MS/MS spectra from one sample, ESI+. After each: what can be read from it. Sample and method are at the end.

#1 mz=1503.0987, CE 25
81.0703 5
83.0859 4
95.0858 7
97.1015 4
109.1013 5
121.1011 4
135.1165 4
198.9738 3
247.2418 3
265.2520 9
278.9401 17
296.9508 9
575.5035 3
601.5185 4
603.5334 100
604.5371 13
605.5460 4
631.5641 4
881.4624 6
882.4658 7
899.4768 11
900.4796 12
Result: Ion formula probably C83H158NO17P2+. Some main peaks are unassigned, so the spectrum may be mixed. Elutes at 1024 s.

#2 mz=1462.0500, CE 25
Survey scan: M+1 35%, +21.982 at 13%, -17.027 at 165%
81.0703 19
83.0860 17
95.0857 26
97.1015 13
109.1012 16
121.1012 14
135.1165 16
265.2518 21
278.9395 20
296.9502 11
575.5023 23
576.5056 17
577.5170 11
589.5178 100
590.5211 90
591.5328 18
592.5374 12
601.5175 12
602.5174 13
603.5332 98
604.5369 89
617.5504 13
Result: Ion formula probably C79H151N2O17P2+. Another ion of the same compound would help confirm this. Some main peaks are unassigned, so the spectrum may be mixed. Elutes at 1017 s.

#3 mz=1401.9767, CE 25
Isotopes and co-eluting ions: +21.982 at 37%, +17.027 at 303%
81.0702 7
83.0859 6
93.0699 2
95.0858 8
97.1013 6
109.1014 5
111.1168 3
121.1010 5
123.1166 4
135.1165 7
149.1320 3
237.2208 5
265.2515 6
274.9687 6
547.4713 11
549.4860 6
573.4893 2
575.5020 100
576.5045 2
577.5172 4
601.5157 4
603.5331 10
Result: Ion formula probably C77H143O17P2+. Some main peaks are unassigned, so the spectrum may be mixed. Elutes at 1015 s.

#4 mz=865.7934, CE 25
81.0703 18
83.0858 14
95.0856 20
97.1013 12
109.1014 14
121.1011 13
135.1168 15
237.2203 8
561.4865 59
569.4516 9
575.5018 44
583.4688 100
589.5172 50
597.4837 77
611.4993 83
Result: Small ions: 135.1168 C10H15+, 121.1011 C9H13+, 109.1014 C8H13+, 97.1013 C7H13+, 95.0856 C7H11+, 83.0858 C6H11+, 81.0703 C6H9+. The spectrum may be mixed. Elutes at 1025 s.

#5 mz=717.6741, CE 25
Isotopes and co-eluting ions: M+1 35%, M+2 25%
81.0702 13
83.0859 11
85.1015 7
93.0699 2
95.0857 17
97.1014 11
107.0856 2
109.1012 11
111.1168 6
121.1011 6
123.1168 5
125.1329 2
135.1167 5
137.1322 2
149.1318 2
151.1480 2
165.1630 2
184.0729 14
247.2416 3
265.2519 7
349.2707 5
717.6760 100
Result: Small ions: 151.1480 C11H19+, 137.1322 C10H17+, 135.1167 C10H15+, 125.1329 C9H17+, 123.1168 C9H15+, 121.1011 C9H13+, 111.1168 C8H15+, 109.1012 C8H13+, 107.0856 C8H11+, 97.1014 C7H13+, 95.0857 C7H11+, 93.0699 C7H9+, 85.1015 C6H13+, 83.0859 C6H11+, 81.0702 C6H9+. Elutes at 1013 s.

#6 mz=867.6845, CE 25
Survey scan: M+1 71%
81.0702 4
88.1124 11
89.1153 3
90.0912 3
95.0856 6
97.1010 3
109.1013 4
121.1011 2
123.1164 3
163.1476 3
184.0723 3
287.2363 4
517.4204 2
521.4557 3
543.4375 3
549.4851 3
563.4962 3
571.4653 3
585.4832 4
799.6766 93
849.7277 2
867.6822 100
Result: Small ions: 95.0856 C7H11+, 88.1124 C5H14N+. Elutes at 1015 s.

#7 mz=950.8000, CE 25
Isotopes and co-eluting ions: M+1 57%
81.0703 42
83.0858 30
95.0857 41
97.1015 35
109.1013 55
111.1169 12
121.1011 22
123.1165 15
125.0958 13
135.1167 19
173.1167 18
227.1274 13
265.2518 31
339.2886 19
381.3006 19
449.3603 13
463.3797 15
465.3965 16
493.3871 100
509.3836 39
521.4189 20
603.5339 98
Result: Ion formula probably C57H108NO9+. (p = 0.77). Elutes at 1008 s.
Assigned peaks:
- 81.0703 C6H9+
- 83.0858 C6H11+
- 95.0857 C7H11+
- 97.1015 C7H13+
- 109.1013 C8H13+
- 111.1169 C8H15+
- 121.1011 C9H13+
- 123.1165 C9H15+
- 125.0958 C8H13O+
- 135.1167 C10H15+
- 173.1167 C9H17O3+
- 227.1274 C12H19O4+
- 265.2518 C18H33O+
- 339.2886 C21H39O3+
- 381.3006 C23H41O4+
- 463.3797 C29H51O4+
- 465.3965 C32H51NO+•
- 509.3836 C30H53O6+
- 603.5339 C39H71O4+

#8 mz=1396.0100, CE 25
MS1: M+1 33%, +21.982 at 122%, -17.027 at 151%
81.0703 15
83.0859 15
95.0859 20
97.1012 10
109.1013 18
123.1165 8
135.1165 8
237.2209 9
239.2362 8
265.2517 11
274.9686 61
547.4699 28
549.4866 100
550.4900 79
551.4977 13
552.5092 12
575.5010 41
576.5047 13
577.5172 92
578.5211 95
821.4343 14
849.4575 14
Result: Small ions: 135.1165 C10H15+, 123.1165 C9H15+, 109.1013 C8H13+, 97.1012 C7H13+, 95.0859 C7H11+, 83.0859 C6H11+, 81.0703 C6H9+. Elutes at 1008 s.

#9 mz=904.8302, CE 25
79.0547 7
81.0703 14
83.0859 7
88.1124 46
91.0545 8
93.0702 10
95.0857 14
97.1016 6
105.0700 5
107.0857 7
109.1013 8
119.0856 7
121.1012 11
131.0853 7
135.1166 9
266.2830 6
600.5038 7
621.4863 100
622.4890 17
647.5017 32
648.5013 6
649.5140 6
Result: Ion formula probably C57H110NO6+. The call may need more than this one scan. The spectrum may be mixed. Elutes at 1027 s.

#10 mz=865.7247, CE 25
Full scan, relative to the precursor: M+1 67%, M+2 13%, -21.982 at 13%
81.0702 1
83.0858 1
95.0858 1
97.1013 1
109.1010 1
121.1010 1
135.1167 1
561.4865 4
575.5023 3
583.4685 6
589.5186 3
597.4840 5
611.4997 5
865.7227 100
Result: Ion C54H98NaO6+, likely [M+Na]+ of C54H98O6; structure open. Class: Glycerolipids. (p = 0.89). Elutes at 1026 s.
Assigned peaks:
- 81.0702 C6H9+
- 83.0858 C6H11+
- 95.0858 C7H11+
- 97.1013 C7H13+
- 109.1010 C8H13+
- 121.1010 C9H13+
- 135.1167 C10H15+
- 583.4685 C36H64NaO4+
- 597.4840 C37H66NaO4+
- 611.4997 C38H68NaO4+
- 865.7227 C54H98NaO6+ precursor

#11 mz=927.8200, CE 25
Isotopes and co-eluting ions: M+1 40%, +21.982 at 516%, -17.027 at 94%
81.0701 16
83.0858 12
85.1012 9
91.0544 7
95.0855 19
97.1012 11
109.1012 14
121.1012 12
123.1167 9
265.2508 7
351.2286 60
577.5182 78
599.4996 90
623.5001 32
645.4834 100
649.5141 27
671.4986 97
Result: Ion formula probably C59H108NO6+. What was isolated is the M+1 isotope of that ion. Elutes at 1023 s.

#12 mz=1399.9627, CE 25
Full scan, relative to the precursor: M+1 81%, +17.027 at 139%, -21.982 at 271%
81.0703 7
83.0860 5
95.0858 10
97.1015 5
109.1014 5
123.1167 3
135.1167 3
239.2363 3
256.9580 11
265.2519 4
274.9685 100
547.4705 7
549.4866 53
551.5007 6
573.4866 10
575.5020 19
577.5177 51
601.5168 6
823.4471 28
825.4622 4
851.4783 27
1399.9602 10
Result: Small ions: 109.1014 C8H13+, 95.0858 C7H11+, 81.0703 C6H9+. Elutes at 1008 s.

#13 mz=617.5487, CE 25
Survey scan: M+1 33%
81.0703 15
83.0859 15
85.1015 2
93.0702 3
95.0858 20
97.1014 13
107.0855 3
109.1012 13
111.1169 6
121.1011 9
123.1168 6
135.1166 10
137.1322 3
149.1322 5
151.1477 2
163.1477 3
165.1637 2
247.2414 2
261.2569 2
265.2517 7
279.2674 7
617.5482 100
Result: Ion formula probably C40H73O4+. Elutes at 1015 s.
Assigned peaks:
- 81.0703 C6H9+
- 83.0859 C6H11+
- 85.1015 C6H13+
- 93.0702 C7H9+
- 95.0858 C7H11+
- 97.1014 C7H13+
- 107.0855 C8H11+
- 109.1012 C8H13+
- 111.1169 C8H15+
- 121.1011 C9H13+
- 123.1168 C9H15+
- 135.1166 C10H15+
- 137.1322 C10H17+
- 149.1322 C11H17+
- 151.1477 C11H19+
- 163.1477 C12H19+
- 165.1637 C12H21+
- 247.2414 C18H31+
- 261.2569 C19H33+
- 279.2674 C19H35O+
- 617.5482 C40H73O4+ precursor

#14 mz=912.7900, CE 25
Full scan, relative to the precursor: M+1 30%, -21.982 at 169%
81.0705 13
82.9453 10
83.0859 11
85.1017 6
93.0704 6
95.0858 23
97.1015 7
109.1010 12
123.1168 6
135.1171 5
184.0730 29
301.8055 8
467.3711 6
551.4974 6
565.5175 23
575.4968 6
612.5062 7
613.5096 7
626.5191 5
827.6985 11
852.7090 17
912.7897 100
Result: Small ions: 135.1171 C10H15+, 123.1168 C9H15+, 109.1010 C8H13+, 97.1015 C7H13+, 95.0858 C7H11+, 93.0704 C7H9+, 85.1017 C6H13+, 83.0859 C6H11+. Elutes at 1018 s.

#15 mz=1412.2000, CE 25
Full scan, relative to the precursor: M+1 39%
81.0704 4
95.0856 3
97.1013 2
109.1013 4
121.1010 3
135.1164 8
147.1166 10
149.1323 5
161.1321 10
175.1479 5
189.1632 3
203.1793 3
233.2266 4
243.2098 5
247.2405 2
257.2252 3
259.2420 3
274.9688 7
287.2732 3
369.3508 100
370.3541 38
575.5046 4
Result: Small ions: 161.1321 C12H17+, 147.1166 C11H15+, 135.1164 C10H15+. Elutes at 1025 s.

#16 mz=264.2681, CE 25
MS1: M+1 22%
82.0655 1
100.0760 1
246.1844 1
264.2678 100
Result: Ion formula probably C18H34N+. Elutes at 1021 s.

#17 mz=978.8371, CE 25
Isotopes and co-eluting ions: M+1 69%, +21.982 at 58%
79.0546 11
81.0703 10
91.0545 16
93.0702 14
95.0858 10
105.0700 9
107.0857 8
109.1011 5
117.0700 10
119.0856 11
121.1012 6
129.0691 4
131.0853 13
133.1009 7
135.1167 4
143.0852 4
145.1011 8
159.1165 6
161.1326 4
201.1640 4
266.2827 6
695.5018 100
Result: Small ions: 159.1165 C12H15+, 145.1011 C11H13+, 133.1009 C10H13+, 131.0853 C10H11+, 121.1012 C9H13+, 119.0856 C9H11+, 117.0700 C9H9+, 109.1011 C8H13+, 107.0857 C8H11+, 105.0700 C8H9+, 95.0858 C7H11+, 93.0702 C7H9+, 91.0545 C7H7+, 81.0703 C6H9+, 79.0546 C6H7+. Possible markers: 91.0545 (benzyl or tropylium). Elutes at 1010 s.

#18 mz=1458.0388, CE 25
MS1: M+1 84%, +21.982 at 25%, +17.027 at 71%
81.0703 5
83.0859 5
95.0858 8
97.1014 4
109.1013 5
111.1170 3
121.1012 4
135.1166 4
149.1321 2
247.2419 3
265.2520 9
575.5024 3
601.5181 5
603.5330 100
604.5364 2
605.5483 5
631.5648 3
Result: Composition C81H151O17P2+; not identified further. Some main peaks are unassigned, so the spectrum may be mixed. Elutes at 1025 s.

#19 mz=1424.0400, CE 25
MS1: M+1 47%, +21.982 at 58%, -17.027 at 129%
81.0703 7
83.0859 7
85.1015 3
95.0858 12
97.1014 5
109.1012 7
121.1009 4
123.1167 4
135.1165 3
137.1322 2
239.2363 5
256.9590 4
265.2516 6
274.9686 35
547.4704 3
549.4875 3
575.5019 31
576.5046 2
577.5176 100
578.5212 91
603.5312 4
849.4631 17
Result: Ion formula probably C77H150NO17P2+. What was isolated is the M+1 isotope of that ion. Elutes at 1019 s.

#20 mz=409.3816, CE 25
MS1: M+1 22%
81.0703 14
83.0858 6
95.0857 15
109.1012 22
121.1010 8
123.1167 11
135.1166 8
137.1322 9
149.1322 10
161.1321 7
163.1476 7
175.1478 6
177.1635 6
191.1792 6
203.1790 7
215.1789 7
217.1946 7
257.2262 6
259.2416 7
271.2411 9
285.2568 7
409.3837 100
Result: Composition C30H49+; not identified further. This scan alone may not settle the call. (p = 0.98). Elutes at 1009 s.
Assigned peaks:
- 81.0703 C6H9+
- 83.0858 C6H11+
- 95.0857 C7H11+
- 109.1012 C8H13+
- 121.1010 C9H13+
- 123.1167 C9H15+
- 135.1166 C10H15+
- 137.1322 C10H17+
- 149.1322 C11H17+
- 161.1321 C12H17+
- 163.1476 C12H19+
- 175.1478 C13H19+
- 177.1635 C13H21+
- 191.1792 C14H23+
- 203.1790 C15H23+
- 215.1789 C16H23+
- 217.1946 C16H25+
- 257.2262 C19H29+
- 259.2416 C19H31+
- 409.3837 C30H49+ precursor

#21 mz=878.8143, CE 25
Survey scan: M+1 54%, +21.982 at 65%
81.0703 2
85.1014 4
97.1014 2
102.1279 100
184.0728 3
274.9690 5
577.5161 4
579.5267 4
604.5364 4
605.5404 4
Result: Ion formula probably C55H108NO6+. (p = 0.76). Elutes at 1013 s.

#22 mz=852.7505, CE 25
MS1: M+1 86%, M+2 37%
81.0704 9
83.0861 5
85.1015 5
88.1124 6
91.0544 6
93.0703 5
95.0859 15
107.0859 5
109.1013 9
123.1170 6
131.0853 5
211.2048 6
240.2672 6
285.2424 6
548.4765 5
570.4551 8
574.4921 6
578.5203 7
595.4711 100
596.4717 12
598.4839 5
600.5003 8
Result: Small ions: 123.1170 C9H15+, 109.1013 C8H13+, 95.0859 C7H11+, 93.0703 C7H9+, 91.0544 C7H7+, 88.1124 C5H14N+, 83.0861 C6H11+, 81.0704 C6H9+. Elutes at 1028 s.

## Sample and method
Organism: Homo sapiens
Acquired on: ABI Sciex 6600 TripleTOF
Sample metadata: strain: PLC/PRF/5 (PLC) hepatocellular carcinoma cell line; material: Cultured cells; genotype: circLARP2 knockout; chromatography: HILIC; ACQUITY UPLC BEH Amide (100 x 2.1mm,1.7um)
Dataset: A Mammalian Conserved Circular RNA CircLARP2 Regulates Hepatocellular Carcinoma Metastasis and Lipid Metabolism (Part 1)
